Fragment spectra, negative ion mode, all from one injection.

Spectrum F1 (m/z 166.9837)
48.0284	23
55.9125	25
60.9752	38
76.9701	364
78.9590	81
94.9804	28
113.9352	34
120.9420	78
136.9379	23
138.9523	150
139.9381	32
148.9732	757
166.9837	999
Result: Likely inorganic or metal-containing ion. Elutes at 10.0 min. Energy setting: 77.

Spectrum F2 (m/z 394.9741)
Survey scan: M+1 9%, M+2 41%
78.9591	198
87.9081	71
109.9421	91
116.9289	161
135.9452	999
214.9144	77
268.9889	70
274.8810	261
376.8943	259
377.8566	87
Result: Likely inorganic or metal-containing ion. Elutes at 10.0 min. Energy setting: 77.

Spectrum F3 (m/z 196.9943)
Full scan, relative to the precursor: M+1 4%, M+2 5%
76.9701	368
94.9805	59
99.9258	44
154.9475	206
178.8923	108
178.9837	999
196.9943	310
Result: Likely inorganic or metal-containing ion. Elutes at 10.0 min. Energy setting: 77.

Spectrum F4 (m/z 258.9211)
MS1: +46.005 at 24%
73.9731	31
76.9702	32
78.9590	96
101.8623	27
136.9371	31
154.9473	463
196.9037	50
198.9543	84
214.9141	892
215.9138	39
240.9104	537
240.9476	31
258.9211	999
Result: Likely inorganic or metal-containing ion. Elutes at 10.0 min. Energy setting: 77.

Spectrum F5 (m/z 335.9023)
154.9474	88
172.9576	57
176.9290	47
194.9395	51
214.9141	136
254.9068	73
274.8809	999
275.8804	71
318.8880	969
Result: Likely inorganic or metal-containing ion. Elutes at 10.0 min. Energy setting: 77.

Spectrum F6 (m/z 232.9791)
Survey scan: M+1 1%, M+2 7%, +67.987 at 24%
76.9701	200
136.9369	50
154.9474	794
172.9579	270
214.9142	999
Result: Likely inorganic or metal-containing ion. Elutes at 10.0 min. Energy setting: 77.

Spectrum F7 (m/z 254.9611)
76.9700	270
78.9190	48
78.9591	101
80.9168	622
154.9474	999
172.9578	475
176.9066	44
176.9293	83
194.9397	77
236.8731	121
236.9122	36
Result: Likely inorganic or metal-containing ion. The spectrum may be mixed. Elutes at 10.0 min. Energy setting: 77.

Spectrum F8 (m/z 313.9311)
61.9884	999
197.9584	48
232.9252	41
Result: Likely inorganic or metal-containing ion. A better scan would help confirm this. Elutes at 10.1 min. Energy setting: 77.

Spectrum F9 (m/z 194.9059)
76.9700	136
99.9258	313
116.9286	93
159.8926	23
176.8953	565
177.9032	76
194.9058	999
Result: Likely inorganic or metal-containing ion. Elutes at 10.1 min. Energy setting: 77.

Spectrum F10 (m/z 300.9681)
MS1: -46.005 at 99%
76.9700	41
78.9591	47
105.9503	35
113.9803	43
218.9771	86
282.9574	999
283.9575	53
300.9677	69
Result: Likely inorganic or metal-containing ion. A better scan would help confirm this. Elutes at 10.1 min. Energy setting: 77.

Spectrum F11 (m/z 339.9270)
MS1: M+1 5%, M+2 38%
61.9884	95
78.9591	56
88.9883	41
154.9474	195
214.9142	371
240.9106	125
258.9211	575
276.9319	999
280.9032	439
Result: Likely inorganic or metal-containing ion. Elutes at 10.1 min. Energy setting: 77.

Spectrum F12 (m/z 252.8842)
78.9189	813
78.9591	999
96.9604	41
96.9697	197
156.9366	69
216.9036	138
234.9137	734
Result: Likely inorganic or metal-containing ion. The spectrum may be mixed. Elutes at 10.0 min. Energy setting: 77.

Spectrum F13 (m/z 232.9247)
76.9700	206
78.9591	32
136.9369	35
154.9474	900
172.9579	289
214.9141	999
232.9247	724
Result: Likely inorganic or metal-containing ion. The spectrum may be mixed. Elutes at 10.0 min. Energy setting: 77.

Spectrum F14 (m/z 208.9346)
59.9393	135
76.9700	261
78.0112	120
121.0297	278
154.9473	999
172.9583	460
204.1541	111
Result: Likely inorganic or metal-containing ion. Elutes at 10.0 min. Energy setting: 77.

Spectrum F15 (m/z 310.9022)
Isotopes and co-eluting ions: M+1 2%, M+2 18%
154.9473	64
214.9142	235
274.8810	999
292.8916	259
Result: Likely inorganic or metal-containing ion. Elutes at 10.0 min. Energy setting: 77.

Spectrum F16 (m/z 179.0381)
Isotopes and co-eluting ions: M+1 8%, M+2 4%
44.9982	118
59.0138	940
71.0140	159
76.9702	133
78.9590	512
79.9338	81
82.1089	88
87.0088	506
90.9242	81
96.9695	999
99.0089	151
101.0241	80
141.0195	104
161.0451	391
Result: Fragments with one fitting formula: 101.0241 C4H5O3-, 87.0088 C3H3O3-, 71.0140 C3H3O2-, 59.0138 C2H3O2-. Elutes at 10.0 min. Energy setting: 77.

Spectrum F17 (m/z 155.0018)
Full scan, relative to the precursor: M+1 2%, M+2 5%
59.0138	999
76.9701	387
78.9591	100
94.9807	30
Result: Likely inorganic or metal-containing ion. A better scan would help confirm this. Elutes at 10.0 min. Energy setting: 77.

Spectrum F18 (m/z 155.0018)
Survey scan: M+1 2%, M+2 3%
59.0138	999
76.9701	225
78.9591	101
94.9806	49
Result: Likely inorganic or metal-containing ion. A better scan would help confirm this. Elutes at 10.1 min. Energy setting: 77.

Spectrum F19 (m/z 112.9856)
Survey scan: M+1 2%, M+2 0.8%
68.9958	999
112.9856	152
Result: [M-H]- of C2HF3O2, probably Trifluoroacetic acid, O=C(O)C(F)(F)F. Likely class: Carboxylic acids and derivatives. Elutes at 10.0 min. Energy setting: 77.
Structure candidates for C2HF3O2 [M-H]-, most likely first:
- 0.82 Trifluoroacetic acid, O=C(O)C(F)(F)F
- 0.18 something else
Peak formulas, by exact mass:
- 112.9856 precursor
- 68.9958 CF3- loss of CO2

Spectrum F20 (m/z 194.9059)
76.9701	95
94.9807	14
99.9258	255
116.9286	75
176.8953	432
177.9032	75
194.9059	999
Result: Likely inorganic or metal-containing ion. Elutes at 10.0 min. Energy setting: 77.

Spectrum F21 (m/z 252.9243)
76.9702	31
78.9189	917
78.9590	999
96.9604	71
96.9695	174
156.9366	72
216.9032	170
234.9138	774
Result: Likely inorganic or metal-containing ion. The spectrum may be mixed. Elutes at 10.1 min. Energy setting: 77.

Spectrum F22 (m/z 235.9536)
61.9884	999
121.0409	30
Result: Formula candidates: C5H3ClN3O4S- (score 0.21, explains 63%). Elutes at 10.1 min. Energy setting: 77.

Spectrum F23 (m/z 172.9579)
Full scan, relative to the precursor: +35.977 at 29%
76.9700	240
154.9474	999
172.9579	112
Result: Likely inorganic or metal-containing ion. Elutes at 10.1 min. Energy setting: 77.

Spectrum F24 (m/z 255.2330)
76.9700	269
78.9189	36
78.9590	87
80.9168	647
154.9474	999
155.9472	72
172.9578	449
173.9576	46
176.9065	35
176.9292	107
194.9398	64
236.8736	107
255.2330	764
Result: Ion formula C16H31O2-; adduct and structure open. Much of the strong signal is not assigned to this ion. The spectrum may be mixed. Elutes at 10.1 min. Energy setting: 77.

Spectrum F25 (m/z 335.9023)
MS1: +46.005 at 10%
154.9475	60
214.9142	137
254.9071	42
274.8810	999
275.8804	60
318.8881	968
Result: Likely inorganic or metal-containing ion. Elutes at 10.1 min. Energy setting: 77.

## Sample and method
Organism: Mus musculus
Instrument: Thermo orbitrap exploris 240
Study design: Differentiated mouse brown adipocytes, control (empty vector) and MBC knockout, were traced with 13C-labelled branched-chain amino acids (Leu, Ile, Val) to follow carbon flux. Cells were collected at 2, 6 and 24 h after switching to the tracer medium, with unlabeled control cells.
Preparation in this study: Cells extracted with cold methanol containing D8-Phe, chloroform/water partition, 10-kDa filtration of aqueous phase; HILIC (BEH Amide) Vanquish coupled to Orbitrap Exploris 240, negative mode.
Genotype: control (empty vector)
Material: differentiated brown adipocytes
Time: 24 h
Treatment: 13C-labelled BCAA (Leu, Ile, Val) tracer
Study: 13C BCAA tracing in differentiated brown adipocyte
